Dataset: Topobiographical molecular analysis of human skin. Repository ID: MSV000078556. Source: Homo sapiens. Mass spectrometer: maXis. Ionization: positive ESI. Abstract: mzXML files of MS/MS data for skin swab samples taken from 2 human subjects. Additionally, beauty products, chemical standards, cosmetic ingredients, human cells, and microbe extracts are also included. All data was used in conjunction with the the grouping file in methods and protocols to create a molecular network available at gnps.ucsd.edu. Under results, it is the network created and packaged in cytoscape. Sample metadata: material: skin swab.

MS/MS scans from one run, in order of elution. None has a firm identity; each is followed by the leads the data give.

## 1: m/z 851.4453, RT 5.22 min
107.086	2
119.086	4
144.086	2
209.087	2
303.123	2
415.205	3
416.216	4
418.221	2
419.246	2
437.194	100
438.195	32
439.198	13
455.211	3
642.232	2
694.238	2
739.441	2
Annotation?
Tentatively Asimadoline, CN(C(=O)C(c1ccccc1)c1ccccc1)C(CN1CCC(O)C1)c1ccccc1 or a related isomer (C27H30N2O2, [2M+Na]+). Another ion of the same compound would help confirm this. Estimated probability 0.58.

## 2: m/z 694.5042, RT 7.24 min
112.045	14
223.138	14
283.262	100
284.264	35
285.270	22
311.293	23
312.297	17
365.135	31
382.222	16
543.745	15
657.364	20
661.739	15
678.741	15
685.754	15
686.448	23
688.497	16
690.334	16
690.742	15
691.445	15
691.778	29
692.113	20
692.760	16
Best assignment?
The ion is C34H73NNaO11+. Another ion of the same compound would help confirm this.

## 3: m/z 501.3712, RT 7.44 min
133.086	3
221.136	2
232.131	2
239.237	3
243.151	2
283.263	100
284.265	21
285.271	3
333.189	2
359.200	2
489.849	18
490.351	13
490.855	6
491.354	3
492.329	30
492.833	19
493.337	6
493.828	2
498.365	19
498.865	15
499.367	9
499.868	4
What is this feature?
Ion formula probably C26H54NaO7+. Another ion of the same compound would help confirm this.
